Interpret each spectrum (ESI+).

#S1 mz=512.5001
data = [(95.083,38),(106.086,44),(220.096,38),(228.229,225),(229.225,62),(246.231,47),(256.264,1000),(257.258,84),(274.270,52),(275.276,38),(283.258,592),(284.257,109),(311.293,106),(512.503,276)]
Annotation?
Composition C32H66NO3+; not identified further. A better scan would help confirm this. RT 458 s.
Assigned peaks: m/z 106.086 C4H12NO2+; m/z 256.264 C16H34NO+; m/z 284.257 C17H34NO2+; m/z 512.503 C32H66NO3+ (precursor)

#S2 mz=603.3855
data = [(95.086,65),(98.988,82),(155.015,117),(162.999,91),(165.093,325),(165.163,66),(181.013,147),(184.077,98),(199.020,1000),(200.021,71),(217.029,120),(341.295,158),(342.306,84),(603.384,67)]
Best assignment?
Tentative composition C33H56NaO8+. A better scan would help confirm this. RT 406 s.

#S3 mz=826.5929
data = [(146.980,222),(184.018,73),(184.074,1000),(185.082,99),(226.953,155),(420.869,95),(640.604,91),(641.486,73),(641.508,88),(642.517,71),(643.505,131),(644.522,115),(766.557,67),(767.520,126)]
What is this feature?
Likely formula C46H84NO9P ([M+H]+, ion C46H85NO9P+). RT 475 s.
Assigned peaks: m/z 146.980 C3HNO6+•; m/z 184.074 C5H15NO4P+; m/z 185.082 C9H13O4+; m/z 640.604 C43H78NO2+; m/z 643.505 C37H72O6P+; m/z 767.520 C43H76O9P+ (C3H9N lost)

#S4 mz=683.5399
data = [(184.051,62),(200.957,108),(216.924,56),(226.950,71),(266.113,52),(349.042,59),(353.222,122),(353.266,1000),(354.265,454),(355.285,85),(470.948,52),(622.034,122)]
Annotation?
Tentative composition C38H76NaO8+. A better scan would help confirm this. RT 429 s.
Assigned peaks: m/z 353.266 C19H38NaO4+

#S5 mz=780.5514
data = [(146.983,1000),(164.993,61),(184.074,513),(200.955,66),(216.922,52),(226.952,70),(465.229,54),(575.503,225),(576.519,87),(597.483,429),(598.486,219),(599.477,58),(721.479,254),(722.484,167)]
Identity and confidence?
Tentative composition C44H79NO8P+. Likely class: Glycerophospholipids. RT 538 s.
Assigned peaks: m/z 184.074 C5H15NO4P+; m/z 575.503 C37H67O4+; m/z 598.486 C38H64NO4+; m/z 721.479 C41H70O8P+ (C3H9N lost)

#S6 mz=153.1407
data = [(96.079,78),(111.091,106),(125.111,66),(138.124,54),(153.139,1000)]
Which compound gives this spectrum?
Composition C9H17N2+; not identified further. RT 554 s.

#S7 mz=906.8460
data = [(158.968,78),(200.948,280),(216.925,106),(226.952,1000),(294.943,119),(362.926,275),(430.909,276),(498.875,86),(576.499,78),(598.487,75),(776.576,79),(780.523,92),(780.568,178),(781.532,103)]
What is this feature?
Tentative composition C57H112NO6+. Some main peaks are unassigned, so the spectrum may be mixed. RT 548 s.

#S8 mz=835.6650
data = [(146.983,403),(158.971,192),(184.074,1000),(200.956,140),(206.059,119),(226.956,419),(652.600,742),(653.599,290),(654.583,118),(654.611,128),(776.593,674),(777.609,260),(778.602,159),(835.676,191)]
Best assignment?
Tentative composition C47H93N2NaO6P+. RT 498 s.
Assigned peaks: m/z 146.983 C4H4O4P+; m/z 158.971 C4H2NO4P+•; m/z 200.956 C4H3NaO6P+; m/z 654.583 C41H77NNaO3+; m/z 776.593 C44H84NNaO6P+ (C3H9N lost); m/z 835.676 C47H93N2NaO6P+ (precursor)

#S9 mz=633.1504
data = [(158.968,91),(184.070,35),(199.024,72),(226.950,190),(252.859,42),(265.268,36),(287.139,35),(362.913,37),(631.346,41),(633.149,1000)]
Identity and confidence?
Likely siloxane background ion. A better scan would help confirm this. RT 490 s.

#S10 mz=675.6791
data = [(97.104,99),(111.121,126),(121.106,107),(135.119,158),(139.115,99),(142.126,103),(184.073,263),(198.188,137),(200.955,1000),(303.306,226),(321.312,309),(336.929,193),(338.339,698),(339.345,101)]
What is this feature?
Tentative composition C44H87N2O2+. A better scan would help confirm this. Some main peaks are unassigned, so the spectrum may be mixed. RT 497 s.

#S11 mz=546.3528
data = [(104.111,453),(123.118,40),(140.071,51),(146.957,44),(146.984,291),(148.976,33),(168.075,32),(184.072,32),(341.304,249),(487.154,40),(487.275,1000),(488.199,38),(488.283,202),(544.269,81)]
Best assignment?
Composition C26H54NNaO7P+; not identified further. A better scan would help confirm this. RT 385 s.

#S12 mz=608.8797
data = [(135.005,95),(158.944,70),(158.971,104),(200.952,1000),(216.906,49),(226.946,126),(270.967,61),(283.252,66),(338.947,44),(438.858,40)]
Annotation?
Likely inorganic or metal-containing ion. RT 536 s.

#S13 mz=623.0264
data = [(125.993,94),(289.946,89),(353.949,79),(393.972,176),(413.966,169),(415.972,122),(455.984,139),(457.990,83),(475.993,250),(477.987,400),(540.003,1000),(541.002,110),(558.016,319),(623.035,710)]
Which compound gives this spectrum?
Likely inorganic or metal-containing ion. A better scan would help confirm this. RT 478 s.

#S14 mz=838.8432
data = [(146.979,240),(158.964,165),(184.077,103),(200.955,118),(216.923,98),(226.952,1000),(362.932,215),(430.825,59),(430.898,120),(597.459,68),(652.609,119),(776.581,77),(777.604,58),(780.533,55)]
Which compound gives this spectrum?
Likely salt cluster ion: C12H8O20F6Na11+. A better scan would help confirm this. RT 542 s.

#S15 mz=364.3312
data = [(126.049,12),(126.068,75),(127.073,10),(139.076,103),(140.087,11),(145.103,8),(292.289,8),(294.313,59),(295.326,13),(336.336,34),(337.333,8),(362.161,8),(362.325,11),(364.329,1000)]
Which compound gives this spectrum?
Mass differences fit CO to 336.336. RT 397 s.

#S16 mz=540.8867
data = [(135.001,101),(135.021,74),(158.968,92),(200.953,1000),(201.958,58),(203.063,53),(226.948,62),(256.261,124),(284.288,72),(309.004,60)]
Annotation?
Likely inorganic or metal-containing ion. RT 537 s.

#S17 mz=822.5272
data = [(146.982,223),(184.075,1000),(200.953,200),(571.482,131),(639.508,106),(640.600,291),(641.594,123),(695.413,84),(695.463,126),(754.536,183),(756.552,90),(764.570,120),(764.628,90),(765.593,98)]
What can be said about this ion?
Tentatively the lipid PS 39:6 (C45H76NO10P, [M+H]+). RT 499 s.
Assigned peaks: m/z 184.075 C5H15NO4P+; m/z 695.463 C39H68O8P+

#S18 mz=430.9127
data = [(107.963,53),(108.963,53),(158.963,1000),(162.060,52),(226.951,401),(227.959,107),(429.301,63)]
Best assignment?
Likely salt cluster ion: C6O6F9Na4+. RT 549 s.

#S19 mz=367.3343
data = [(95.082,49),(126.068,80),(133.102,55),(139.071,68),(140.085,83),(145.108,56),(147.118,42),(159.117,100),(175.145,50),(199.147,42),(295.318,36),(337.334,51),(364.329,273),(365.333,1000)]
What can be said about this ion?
Composition C27H43+; not identified further. A better scan would help confirm this. Some main peaks are unassigned, so the spectrum may be mixed. RT 397 s.

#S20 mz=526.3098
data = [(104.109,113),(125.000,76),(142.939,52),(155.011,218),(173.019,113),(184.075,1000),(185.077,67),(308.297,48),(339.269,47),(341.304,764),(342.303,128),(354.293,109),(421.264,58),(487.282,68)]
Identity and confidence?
Tentatively the lipid LPS 18:0 (C24H48NO9P, [M+H]+). RT 391 s.
Assigned peaks: m/z 125.000 C2H6O4P+; m/z 155.011 C3H8O5P+; m/z 184.075 C5H15NO4P+; m/z 308.297 C20H38NO+; m/z 341.304 C21H41O3+; m/z 342.303 C20H40NO3+

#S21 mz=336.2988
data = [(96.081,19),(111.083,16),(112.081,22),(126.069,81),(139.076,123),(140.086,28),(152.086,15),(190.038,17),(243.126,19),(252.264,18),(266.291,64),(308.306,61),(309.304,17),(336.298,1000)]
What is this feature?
Mass differences fit CO to 308.306. Low-mass fragments fit 96.081 C6H10N+. RT 372 s.

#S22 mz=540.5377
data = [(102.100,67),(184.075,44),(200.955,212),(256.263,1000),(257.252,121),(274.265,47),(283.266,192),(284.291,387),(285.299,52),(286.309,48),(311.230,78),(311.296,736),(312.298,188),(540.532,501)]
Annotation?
Tentative composition C34H70NO3+. A better scan would help confirm this. RT 480 s.
Assigned peaks: m/z 256.263 C16H34NO+; m/z 286.309 C18H40NO+; m/z 311.296 C20H39O2+; m/z 540.532 C34H70NO3+ (precursor)

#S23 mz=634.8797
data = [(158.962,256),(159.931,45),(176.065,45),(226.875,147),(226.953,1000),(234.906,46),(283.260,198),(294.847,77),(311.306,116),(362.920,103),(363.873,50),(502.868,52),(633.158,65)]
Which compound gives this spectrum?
Likely inorganic or metal-containing ion. RT 548 s.

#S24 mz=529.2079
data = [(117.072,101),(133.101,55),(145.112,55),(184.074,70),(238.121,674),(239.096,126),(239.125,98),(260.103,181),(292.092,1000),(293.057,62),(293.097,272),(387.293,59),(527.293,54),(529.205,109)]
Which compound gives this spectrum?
C32H30N2O4, seen as [M+Na]+; assigned to Asperphenamate, O=C(NC(COC(=O)C(Cc1ccccc1)NC(=O)c1ccccc1)Cc1ccccc1)c1ccccc1. RT 359 s.

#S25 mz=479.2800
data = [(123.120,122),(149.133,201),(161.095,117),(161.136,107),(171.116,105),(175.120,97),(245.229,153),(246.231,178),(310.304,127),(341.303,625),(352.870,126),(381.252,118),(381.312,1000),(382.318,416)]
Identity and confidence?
Low-mass fragments fit 149.133 C11H17+. RT 384 s.

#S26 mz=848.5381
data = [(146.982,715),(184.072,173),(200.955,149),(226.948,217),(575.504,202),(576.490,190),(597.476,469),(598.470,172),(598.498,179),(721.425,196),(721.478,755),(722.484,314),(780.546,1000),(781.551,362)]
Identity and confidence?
Tentative composition C45H80NNaO10P+. This ion alone may not settle the call. RT 515 s.
Assigned peaks: m/z 146.982 C2H5NaO4P+; m/z 200.955 C4H3NaO6P+; m/z 721.425 C37H65NNaO9P+•

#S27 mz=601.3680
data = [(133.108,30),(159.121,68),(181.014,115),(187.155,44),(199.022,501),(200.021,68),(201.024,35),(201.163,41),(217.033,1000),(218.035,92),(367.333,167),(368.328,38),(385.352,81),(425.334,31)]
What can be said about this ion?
Likely formula C33H54O8 ([M+Na]+, ion C33H54NaO8+). RT 395 s.
Assigned peaks: m/z 181.014 C8H5O5+; m/z 199.022 C6H8NaO6+; m/z 201.163 C15H21+

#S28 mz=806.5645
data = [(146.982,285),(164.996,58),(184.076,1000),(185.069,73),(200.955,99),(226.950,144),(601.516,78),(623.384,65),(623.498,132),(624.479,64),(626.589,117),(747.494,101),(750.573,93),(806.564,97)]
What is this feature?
Likely formula C46H80NO8P ([M+H]+, ion C46H81NO8P+). RT 521 s.
Assigned peaks: m/z 164.996 C4H6O5P+; m/z 184.076 C12H10NO+; m/z 626.589 C42H76NO2+; m/z 747.494 C43H72O8P+ (C3H9N lost); m/z 806.564 C46H81NO8P+ (precursor)

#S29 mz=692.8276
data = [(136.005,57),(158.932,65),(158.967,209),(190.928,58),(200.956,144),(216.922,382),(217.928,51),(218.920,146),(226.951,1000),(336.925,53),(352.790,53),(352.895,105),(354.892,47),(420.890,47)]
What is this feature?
Likely inorganic or metal-containing ion. RT 541 s.

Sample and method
Source given for the study: animalia
MS platform: maXis
Preparation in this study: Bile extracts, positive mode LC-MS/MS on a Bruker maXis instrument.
Material: bile
Method: positive mode LC-MS/MS, maXis
Dataset: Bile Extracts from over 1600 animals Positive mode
Tags: Bile Acids, Animals, Bile Salts
MassIVE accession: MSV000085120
